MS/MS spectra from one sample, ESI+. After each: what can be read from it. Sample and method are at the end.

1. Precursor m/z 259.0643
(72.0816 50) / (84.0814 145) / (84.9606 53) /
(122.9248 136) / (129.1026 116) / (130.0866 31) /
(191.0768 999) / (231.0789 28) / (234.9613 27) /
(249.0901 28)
Unassigned. Retention 110 s.

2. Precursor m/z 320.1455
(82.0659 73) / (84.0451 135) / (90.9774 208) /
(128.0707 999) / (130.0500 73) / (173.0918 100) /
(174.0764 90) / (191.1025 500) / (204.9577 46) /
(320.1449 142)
Tentatively gamma-glutamyl-meso-diaminopimelic acid, NC(CCCC(NC(=O)CCC(N)C(=O)O)C(=O)O)C(=O)O (C12H21N3O7, [M+H]+). Class: Carboxylic acids and derivatives. Retention 110 s.
Assigned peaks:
82.0659: C5H8N+
84.0451: C4H6NO+
128.0707: C6H10NO2+ (loss of C6H12N2O5)
130.0500: C5H8NO3+ (loss of C7H14N2O4)
173.0918: C7H13N2O3+ (loss of C5H9NO4)
174.0764: C7H12NO4+ (loss of C5H10N2O3)
191.1025: C7H15N2O4+ (loss of C5H7NO3)
320.1449: C12H22N3O7+ (precursor)
Possible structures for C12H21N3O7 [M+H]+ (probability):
gamma-glutamyl-meso-diaminopimelic acid, NC(CCCC(NC(=O)CCC(N)C(=O)O)C(=O)O)C(=O)O, p=0.66
NC(CCCC(N)C(=O)OC(=O)C(N)CCC(=O)O)C(=O)O, p=0.04
not listed, p=0.30

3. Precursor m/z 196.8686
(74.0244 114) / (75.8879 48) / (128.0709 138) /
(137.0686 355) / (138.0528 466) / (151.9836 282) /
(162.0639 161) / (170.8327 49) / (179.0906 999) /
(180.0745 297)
No confident match or formula. Retention 112 s.

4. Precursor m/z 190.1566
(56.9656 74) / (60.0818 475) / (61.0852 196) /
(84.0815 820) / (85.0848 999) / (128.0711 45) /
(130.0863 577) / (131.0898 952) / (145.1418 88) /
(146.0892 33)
Fragments with one fitting formula: 130.0863 C6H12NO2+, 84.0815 C5H10N+. Possible markers: 84.0815 (lysine or pipecolate immonium). Retention 113 s.

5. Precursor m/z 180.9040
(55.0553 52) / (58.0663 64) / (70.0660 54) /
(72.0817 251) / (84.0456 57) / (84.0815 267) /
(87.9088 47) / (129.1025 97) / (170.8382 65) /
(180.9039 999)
No annotation. Retention 116 s.

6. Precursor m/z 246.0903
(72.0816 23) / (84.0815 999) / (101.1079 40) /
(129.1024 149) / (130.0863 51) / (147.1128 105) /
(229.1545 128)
Formula candidates: C9H16N3O3S+, score 0.38. Fragments with one fitting formula: 129.1024 C6H13N2O+, 84.0815 C5H10N+. Possible markers: 84.0815 (lysine or pipecolate immonium). Retention 123 s.

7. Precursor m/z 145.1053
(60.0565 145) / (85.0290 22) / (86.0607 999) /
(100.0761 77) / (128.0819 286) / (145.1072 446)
Tentative composition C7H14NO2+. What was isolated is the M+1 isotope of that ion. Retention 125 s.

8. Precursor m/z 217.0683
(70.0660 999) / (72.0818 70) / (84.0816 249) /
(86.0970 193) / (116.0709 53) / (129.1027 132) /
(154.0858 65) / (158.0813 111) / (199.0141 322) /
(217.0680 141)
No confident match or formula. Retention 128 s.

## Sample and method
MS platform: Q Exactive
Study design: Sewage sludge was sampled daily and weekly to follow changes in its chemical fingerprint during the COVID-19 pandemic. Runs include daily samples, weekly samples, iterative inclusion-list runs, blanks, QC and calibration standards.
Method: iterative inclusion list acquisition
Material: sewage sludge
Title: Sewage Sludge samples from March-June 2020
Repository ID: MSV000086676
